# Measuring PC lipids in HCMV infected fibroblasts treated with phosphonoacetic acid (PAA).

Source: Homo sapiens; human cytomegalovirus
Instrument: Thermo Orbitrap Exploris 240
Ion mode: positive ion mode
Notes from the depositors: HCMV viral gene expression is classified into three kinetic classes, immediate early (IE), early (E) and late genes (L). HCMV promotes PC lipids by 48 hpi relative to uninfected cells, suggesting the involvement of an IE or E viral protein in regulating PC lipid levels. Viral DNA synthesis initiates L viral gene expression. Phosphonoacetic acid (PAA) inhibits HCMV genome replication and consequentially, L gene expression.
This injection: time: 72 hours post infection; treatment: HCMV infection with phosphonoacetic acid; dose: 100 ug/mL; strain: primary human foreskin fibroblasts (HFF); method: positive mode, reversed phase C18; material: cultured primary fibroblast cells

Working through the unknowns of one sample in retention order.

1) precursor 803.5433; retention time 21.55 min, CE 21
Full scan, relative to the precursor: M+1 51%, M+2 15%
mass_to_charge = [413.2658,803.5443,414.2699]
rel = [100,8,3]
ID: Best ion formula, uncertain: C48H76NaO8+.
Peak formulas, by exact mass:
- 803.5443 precursor
- 413.2658 C24H38NaO4+

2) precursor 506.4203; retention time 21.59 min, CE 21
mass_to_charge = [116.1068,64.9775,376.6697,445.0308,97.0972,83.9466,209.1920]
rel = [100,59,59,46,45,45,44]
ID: Best ion formula, uncertain: C31H56NO4+. Some main peaks are unassigned, so the spectrum may be mixed. The spectrum may be mixed.

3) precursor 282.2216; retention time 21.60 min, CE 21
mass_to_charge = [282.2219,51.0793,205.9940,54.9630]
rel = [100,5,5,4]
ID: Best ion formula, uncertain: C20H28N+.

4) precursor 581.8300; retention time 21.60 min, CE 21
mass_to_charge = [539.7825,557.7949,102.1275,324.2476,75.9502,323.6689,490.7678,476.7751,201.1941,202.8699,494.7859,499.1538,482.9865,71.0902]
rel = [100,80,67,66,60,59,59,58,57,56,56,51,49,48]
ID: Reads as inorganic or metal-containing ion.

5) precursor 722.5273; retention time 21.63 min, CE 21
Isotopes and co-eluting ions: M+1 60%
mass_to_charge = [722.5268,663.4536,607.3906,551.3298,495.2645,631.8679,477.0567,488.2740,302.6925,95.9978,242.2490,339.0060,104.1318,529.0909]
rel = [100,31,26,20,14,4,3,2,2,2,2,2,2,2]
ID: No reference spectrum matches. Ranked ion formulas (unconfirmed): C45H73NO4P+ (score 0.38, explains 57%). Precursor loses C3H9N to 663.4536.

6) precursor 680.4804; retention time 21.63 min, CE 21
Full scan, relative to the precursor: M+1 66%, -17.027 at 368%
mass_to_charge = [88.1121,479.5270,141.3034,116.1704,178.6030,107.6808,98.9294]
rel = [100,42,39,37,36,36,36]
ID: Best ion formula, uncertain: C42H67NO4P+. Another ion of the same compound would help confirm this. Some main peaks are unassigned, so the spectrum may be mixed.

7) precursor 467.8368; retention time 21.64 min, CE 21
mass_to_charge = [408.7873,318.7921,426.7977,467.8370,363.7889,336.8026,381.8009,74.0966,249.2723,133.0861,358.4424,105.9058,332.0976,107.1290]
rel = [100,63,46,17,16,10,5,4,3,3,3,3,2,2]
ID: Reads as inorganic or metal-containing ion.

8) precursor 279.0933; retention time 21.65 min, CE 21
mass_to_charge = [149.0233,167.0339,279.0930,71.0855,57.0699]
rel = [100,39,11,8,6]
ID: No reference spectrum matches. No formula scored well. The spectrum may be mixed.

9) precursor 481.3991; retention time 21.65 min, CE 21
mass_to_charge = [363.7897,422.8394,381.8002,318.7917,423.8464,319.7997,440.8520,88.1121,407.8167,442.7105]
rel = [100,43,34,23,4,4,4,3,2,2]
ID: Best ion formula, uncertain: C28H53N2O4+. Another ion of the same compound would help confirm this. Some main peaks are unassigned, so the spectrum may be mixed. The spectrum may be mixed.

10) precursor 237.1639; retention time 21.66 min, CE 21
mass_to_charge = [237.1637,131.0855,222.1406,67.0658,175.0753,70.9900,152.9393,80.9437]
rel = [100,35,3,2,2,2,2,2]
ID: Best ion formula, uncertain: C18H21+.
Peak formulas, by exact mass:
- 237.1637 precursor
- 131.0855 C10H11+

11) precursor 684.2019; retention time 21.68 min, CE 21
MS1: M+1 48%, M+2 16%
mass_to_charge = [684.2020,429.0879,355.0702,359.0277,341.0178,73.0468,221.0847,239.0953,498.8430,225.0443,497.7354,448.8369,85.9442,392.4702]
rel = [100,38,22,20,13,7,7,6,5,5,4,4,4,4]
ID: Reads as siloxane background ion.

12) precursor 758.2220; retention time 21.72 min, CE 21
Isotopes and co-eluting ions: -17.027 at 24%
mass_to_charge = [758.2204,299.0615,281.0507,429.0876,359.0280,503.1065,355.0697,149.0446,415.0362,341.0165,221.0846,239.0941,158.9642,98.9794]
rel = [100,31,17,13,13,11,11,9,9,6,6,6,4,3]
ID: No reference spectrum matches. No formula scored well.

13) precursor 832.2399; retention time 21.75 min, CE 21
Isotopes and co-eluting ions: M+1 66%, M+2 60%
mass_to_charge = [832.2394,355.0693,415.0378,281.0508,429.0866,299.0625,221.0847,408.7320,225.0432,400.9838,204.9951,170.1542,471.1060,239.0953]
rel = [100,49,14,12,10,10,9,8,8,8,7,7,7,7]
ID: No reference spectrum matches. No formula scored well.

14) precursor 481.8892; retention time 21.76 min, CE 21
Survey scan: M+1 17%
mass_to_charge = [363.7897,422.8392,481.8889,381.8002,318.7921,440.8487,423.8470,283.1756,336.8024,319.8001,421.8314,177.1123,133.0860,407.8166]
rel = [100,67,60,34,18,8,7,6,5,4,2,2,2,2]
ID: Reads as inorganic or metal-containing ion.

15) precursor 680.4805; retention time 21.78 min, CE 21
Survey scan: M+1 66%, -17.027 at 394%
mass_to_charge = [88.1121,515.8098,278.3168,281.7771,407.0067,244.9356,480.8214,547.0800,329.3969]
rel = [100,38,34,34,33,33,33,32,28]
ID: Best ion formula, uncertain: C42H67NO4P+. Another ion of the same compound would help confirm this. Some main peaks are unassigned, so the spectrum may be mixed.

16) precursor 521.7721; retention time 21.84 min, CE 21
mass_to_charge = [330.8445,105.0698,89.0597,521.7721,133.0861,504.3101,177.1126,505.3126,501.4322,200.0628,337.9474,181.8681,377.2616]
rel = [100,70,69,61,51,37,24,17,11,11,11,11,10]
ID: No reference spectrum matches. No formula scored well.

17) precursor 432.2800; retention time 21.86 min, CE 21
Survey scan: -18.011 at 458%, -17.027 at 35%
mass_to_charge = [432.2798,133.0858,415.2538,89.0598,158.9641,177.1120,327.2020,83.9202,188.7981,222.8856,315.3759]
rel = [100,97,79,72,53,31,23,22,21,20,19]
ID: Likely Nonaethylene glycol, OCCOCCOCCOCCOCCOCCOCCOCCOCCO (C18H38O10, [M+NH4]+). Class: Organooxygen compounds.
Peak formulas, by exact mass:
- 432.2798 precursor
- 415.2538 C18H39O10+ (NH3 lost)
- 327.2020 C14H31O8+
- 177.1120 C8H17O4+
- 133.0858 C6H13O3+
- 89.0598 C4H9O2+
Possible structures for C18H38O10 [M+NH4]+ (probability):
- Nonaethylene glycol, OCCOCCOCCOCCOCCOCCOCCOCCOCCO: 0.82
- other: 0.18

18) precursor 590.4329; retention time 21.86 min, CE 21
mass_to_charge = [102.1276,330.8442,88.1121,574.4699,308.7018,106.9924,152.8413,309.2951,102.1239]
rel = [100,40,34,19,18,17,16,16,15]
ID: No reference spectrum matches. No formula scored well. The spectrum may be mixed.

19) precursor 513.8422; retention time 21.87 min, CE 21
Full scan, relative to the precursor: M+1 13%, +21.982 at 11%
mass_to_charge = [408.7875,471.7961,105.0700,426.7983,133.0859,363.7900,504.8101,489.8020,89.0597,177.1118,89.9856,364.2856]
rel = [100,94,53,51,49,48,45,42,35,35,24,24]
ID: Reads as inorganic or metal-containing ion. A better scan would help confirm this.

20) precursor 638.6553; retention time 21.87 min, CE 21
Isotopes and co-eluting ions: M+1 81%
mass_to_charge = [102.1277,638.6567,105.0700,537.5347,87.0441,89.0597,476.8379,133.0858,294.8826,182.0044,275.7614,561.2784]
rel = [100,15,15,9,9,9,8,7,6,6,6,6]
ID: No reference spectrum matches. Ranked ion formulas (unconfirmed): C40H84N3O2+ (score 0.23, explains 60%).

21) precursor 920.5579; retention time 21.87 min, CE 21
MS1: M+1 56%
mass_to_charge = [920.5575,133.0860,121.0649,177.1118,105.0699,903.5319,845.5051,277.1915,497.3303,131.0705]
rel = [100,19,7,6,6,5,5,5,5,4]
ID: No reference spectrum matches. No formula scored well. Precursor loses NH3 to 903.5319.

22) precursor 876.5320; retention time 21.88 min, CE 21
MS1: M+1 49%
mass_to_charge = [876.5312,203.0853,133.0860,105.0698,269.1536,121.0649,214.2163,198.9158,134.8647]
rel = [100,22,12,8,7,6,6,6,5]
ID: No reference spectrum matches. No formula scored well.

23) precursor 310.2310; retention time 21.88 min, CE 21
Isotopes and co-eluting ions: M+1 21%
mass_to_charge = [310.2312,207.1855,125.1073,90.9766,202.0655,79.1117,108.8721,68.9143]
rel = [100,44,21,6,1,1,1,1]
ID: Best ion formula, uncertain: C17H32N3S+.
Peak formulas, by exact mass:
- 310.2312 precursor
- 207.1855 C13H23N2+
- 125.1073 C7H13N2+
Possible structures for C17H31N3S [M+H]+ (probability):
- N,N'-dicyclohexylthiomorpholine-4-carboximidamide, C1CCC(N=C(NC2CCCCC2)N2CCSCC2)CC1: 0.46
- other: 0.54

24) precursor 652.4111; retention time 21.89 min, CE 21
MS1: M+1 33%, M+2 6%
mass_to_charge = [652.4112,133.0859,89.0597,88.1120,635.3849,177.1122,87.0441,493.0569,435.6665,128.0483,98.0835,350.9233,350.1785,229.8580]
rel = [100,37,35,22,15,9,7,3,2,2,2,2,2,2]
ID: Best ion formula, uncertain: C28H62NO15+. Class: Organooxygen compounds.
Peak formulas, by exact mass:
- 652.4112 precursor
- 635.3849 C28H59O15+ (NH3 lost)
- 177.1122 C8H17O4+
- 133.0859 C6H13O3+
- 89.0597 C4H9O2+
- 87.0441 C4H7O2+

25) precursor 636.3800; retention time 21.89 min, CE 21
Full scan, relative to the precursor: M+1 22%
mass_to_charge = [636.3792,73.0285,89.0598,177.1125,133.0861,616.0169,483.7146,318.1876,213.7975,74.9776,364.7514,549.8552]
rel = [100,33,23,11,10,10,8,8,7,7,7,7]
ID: Tentatively O=C(O)CCOCCOCCOCCOCCOCCOCCOCCOCCOCCOCCOCCOCCO (C27H54O15, [M+NH4]+).
Peak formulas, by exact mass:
- 636.3792 precursor
- 177.1125 C8H17O4+
- 133.0861 C6H13O3+
- 89.0598 C4H9O2+
- 73.0285 C3H5O2+
Possible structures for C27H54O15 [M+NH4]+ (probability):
- O=C(O)CCOCCOCCOCCOCCOCCOCCOCCOCCOCCOCCOCCOCCO: 0.65
- other: 0.35

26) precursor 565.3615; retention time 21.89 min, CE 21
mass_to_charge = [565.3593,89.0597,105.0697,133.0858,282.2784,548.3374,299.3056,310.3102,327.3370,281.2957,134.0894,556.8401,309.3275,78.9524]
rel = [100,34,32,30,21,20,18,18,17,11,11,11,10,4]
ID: Best ion formula, uncertain: C24H54NO13+. What was isolated is the M+1 isotope of that ion. The spectrum may be mixed.

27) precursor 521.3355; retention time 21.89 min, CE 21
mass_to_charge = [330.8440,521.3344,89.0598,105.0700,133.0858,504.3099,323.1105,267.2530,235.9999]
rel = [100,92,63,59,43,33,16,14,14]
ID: Ion formula C22H50NO12+; adduct and structure open. What was isolated is the M+1 isotope of that ion. The spectrum may be mixed.

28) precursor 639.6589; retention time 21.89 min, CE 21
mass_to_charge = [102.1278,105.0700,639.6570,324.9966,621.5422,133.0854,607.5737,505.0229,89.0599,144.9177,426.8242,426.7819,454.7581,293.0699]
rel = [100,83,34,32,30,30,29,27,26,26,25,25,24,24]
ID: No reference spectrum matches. No formula scored well. The spectrum may be mixed.

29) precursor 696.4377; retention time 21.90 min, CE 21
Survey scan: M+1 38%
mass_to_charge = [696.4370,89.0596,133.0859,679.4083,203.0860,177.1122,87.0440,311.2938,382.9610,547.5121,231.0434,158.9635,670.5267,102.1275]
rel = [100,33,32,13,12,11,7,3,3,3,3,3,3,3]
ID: Likely HO-PEG15-OH, OCCOCCOCCOCCOCCOCCOCCOCCOCCOCCOCCOCCOCCOCCOCCO (C30H62O16, [M+NH4]+).
Peak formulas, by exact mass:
- 696.4370 precursor
- 311.2938 C20H39O2+
- 203.0860 C16H11+
- 177.1122 C8H17O4+
- 133.0859 C6H13O3+
- 89.0596 C4H9O2+
- 87.0440 C4H7O2+
Possible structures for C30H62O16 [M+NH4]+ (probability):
- HO-PEG15-OH, OCCOCCOCCOCCOCCOCCOCCOCCOCCOCCOCCOCCOCCOCCOCCO: 0.84
- other: 0.16
